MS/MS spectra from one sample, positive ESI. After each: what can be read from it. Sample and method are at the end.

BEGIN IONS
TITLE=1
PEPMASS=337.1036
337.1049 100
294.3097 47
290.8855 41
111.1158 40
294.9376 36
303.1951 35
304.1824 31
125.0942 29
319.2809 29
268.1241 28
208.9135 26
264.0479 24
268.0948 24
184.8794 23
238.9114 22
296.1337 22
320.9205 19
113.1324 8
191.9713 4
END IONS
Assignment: Small ions: 113.1324 C8H17+, 111.1158 C8H15+. Elutes at 8.9 min.

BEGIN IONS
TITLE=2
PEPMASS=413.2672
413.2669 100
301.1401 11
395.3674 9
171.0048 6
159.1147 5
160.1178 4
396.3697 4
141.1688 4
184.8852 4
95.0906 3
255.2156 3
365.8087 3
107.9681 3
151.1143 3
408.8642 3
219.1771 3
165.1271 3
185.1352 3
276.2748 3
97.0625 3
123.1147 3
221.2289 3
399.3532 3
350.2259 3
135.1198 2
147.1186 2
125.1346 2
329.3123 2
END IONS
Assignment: Ion formula probably C24H38NaO4+. Elutes at 8.7 min.

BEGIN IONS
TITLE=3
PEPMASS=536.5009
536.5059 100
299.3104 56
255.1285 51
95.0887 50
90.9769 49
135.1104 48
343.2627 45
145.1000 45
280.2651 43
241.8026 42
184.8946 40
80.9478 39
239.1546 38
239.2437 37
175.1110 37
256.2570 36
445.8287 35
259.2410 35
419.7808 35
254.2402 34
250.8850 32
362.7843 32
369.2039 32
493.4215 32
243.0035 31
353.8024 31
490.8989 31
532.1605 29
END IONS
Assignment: Ion formula probably C34H66NO3+. A better scan would help confirm this. Some main peaks are unassigned, so the spectrum may be mixed. Elutes at 9.3 min.

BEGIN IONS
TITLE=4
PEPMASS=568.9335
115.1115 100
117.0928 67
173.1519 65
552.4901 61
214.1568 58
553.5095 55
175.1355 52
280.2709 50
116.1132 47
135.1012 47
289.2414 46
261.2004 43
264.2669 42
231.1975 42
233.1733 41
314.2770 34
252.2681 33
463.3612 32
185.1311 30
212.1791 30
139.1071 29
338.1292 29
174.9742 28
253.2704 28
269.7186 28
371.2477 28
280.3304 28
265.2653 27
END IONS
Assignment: Small ions: 135.1012 C6H15O3+. Elutes at 8.9 min.

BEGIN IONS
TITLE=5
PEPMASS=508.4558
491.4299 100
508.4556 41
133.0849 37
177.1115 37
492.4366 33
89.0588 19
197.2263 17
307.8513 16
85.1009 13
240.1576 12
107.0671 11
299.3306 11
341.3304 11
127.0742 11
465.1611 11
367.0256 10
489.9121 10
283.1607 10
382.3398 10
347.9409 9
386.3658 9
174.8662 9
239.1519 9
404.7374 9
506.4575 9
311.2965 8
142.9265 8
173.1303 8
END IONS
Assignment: [M+NH4]+ of C28H58O6; a weak lead is 2-[2-[2-[2-(2-octadecoxyethoxy)ethoxy]ethoxy]ethoxy]ethanol, CCCCCCCCCCCCCCCCCCOCCOCCOCCOCCOCCO or something close to it. Likely class: Organooxygen compounds. A better scan would help confirm this. Elutes at 8.9 min.
Fragment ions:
- 508.4556: precursor
- 491.4299: C28H59O6+ (loss of NH3)
- 299.3306: C20H43O+
- 197.2263: C14H29+
- 127.0742: C7H11O2+
- 85.1009: C6H13+
Chance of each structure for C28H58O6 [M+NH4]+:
- 2-[2-[2-[2-(2-octadecoxyethoxy)ethoxy]ethoxy]ethoxy]ethanol, CCCCCCCCCCCCCCCCCCOCCOCCOCCOCCOCCO 0.40
- other 0.60

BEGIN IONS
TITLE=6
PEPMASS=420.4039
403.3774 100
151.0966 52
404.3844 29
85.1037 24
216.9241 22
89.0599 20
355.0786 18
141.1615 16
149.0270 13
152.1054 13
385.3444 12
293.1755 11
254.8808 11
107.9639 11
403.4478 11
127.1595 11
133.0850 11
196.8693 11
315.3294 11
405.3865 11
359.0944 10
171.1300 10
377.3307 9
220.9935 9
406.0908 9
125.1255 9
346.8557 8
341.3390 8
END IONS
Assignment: Ion formula probably C24H54NO4+. A better scan would help confirm this. Elutes at 8.9 min.

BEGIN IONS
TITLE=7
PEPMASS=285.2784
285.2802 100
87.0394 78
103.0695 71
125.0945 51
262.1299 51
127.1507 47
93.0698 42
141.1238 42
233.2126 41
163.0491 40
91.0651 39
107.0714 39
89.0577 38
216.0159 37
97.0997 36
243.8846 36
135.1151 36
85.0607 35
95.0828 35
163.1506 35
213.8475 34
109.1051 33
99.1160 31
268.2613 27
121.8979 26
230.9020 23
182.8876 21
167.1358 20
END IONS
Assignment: Ion formula probably C18H37O2+. A better scan would help confirm this. Some main peaks are unassigned, so the spectrum may be mixed. Elutes at 8.5 min.

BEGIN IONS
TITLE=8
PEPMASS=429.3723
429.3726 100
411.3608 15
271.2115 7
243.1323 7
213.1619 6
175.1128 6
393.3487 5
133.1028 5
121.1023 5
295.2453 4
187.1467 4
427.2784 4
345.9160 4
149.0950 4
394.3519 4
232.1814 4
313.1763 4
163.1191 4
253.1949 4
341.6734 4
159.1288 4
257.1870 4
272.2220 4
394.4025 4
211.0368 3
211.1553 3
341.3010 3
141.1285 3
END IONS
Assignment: Ion formula probably C29H49O2+. Elutes at 8.9 min.

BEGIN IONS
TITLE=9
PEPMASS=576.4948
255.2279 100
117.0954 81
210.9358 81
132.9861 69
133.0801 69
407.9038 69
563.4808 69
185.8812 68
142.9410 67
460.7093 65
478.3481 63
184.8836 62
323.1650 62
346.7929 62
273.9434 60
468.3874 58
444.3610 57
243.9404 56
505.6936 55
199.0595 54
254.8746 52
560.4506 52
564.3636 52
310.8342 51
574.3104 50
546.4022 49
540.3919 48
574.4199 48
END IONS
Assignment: Ion formula probably C34H67NNaO4+. This ion alone may not settle the call. Some main peaks are unassigned, so the spectrum may be mixed. Elutes at 9.3 min.

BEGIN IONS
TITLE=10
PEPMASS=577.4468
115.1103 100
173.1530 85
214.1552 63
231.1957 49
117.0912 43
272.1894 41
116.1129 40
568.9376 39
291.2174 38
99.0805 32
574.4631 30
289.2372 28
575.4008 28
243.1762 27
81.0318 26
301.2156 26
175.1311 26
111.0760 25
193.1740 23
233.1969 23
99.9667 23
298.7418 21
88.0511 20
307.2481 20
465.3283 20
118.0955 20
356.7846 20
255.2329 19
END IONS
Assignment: Ion formula probably C35H61O6+. Elutes at 8.9 min.
Fragment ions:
- 307.2481: C16H35O5+
- 301.2156: C20H29O2+
- 291.2174: C15H31O5+
- 289.2372: C16H33O4+
- 255.2329: C16H31O2+
- 243.1762: C17H23O+
- 231.1957: C13H27O3+
- 175.1311: C9H19O3+
- 173.1530: C10H21O2+
- 117.0912: C6H13O2+
- 115.1103: C7H15O+
- 99.0805: C6H11O+

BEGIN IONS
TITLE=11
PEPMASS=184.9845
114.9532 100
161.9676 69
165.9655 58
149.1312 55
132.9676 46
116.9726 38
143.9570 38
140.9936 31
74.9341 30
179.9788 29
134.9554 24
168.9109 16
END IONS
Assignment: Likely inorganic or metal-containing ion. A better scan would help confirm this. Elutes at 9.0 min.

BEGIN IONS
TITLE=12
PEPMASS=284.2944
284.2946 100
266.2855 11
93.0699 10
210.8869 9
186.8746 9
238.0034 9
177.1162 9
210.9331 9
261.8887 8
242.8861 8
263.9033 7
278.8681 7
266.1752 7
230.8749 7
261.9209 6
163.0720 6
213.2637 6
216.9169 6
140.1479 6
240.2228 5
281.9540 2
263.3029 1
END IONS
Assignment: Ion formula C18H38NO+; adduct and structure open. Elutes at 8.8 min.

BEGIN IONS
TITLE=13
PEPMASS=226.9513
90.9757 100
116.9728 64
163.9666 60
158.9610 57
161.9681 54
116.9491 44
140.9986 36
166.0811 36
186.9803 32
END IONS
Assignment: Likely inorganic or metal-containing ion. A better scan would help confirm this. Elutes at 9.0 min.

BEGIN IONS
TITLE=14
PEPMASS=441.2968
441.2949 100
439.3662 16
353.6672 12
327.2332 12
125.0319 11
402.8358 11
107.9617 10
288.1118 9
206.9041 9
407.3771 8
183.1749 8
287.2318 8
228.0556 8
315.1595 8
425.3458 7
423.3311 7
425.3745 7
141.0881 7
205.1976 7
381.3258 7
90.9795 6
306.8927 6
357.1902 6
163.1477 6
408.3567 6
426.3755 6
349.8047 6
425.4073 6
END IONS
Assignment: Ion formula probably C26H42NaO4+. This ion alone may not settle the call. Elutes at 9.0 min.

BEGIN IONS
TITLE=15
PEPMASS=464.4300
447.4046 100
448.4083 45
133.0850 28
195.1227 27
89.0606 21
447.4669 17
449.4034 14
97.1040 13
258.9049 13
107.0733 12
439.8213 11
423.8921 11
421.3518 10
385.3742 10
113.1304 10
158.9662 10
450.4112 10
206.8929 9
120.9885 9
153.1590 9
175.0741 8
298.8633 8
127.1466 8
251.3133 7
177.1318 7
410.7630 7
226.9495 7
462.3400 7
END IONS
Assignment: Likely formula C26H54O5 ([M+NH4]+, ion C26H58NO5+). A better scan would help confirm this. Elutes at 8.9 min.
Fragment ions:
- 447.4046: C26H55O5+ (loss of NH3)
- 195.1227: C8H19O5+
- 127.1466: C9H19+
Chance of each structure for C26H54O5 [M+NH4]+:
- 2-[2-[2-(2-octadecoxyethoxy)ethoxy]ethoxy]ethanol, CCCCCCCCCCCCCCCCCCOCCOCCOCCOCCO 0.24
- other 0.76

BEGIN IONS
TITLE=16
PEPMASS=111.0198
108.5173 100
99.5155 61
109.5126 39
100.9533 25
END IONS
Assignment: Ion formula probably C2H8O3P+. A better scan would help confirm this. Some main peaks are unassigned, so the spectrum may be mixed. Elutes at 8.8 min.

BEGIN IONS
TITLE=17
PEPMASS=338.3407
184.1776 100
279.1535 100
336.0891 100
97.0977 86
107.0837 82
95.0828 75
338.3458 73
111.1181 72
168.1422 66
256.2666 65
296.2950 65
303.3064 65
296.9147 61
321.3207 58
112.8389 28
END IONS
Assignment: Ion formula probably C22H44NO+. A better scan would help confirm this. Some main peaks are unassigned, so the spectrum may be mixed. Elutes at 8.7 min.

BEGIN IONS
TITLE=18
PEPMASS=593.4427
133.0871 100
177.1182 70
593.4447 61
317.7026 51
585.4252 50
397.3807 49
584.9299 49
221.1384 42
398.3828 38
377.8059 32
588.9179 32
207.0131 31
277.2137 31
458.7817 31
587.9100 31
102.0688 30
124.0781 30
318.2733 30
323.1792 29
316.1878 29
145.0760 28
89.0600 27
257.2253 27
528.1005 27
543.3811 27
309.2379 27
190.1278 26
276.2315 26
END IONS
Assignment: Ion formula probably C35H61O7+. Some main peaks are unassigned, so the spectrum may be mixed. Elutes at 8.6 min.

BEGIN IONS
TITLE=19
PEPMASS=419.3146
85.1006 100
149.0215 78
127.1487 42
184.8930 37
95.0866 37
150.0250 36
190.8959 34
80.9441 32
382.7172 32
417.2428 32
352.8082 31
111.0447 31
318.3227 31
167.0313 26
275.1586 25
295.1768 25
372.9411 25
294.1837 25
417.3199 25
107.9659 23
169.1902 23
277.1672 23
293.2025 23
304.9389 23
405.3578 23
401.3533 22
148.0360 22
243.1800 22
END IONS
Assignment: Ion formula probably C26H43O4+. Some main peaks are unassigned, so the spectrum may be mixed. Elutes at 9.0 min.

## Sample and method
Organism: Homo sapiens
Instrument: maXis
Time: week 9
Clinical group: healthy
Method: C18 positive ESI, maXis Q-TOF
Material: skin swab, Foot
Treatment: personal products resumed
Title: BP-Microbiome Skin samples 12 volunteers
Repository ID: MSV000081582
